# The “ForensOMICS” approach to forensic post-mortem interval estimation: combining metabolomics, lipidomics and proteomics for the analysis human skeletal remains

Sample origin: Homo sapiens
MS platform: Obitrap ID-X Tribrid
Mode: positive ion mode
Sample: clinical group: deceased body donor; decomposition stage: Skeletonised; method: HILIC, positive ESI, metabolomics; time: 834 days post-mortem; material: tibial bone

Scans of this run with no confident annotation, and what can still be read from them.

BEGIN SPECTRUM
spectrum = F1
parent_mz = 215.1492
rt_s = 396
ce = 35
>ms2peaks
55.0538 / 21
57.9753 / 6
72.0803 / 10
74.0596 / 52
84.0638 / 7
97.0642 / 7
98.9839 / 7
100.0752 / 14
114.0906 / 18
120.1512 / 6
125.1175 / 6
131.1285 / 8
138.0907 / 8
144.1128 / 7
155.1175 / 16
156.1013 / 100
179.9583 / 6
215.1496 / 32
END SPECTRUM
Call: Ion C9H19N4O2+, likely [M+H]+ of C9H18N4O2; structure open. (p = 0.71)

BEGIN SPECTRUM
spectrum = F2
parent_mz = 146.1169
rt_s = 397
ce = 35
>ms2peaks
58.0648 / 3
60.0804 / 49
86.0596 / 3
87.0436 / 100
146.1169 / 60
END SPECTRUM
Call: Tentatively Deoxycarnitine, C[N+](C)(C)CCCC(=O)O (C7H16NO2, [M]+). (p = 0.67).
Ranked candidates for C7H16NO2 [M]+: Deoxycarnitine, C[N+](C)(C)CCCC(=O)O (67%); Acetylcholine, CC(=O)OCC[N+](C)(C)C (16%); none of these (17%)

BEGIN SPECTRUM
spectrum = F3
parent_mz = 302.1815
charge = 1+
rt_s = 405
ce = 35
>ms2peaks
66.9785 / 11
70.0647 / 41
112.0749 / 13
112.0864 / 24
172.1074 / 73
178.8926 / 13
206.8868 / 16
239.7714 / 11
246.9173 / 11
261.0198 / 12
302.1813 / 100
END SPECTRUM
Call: Best ion formula, uncertain: C12H24N5O4+. Another ion of the same compound would help confirm this. (p = 0.86)
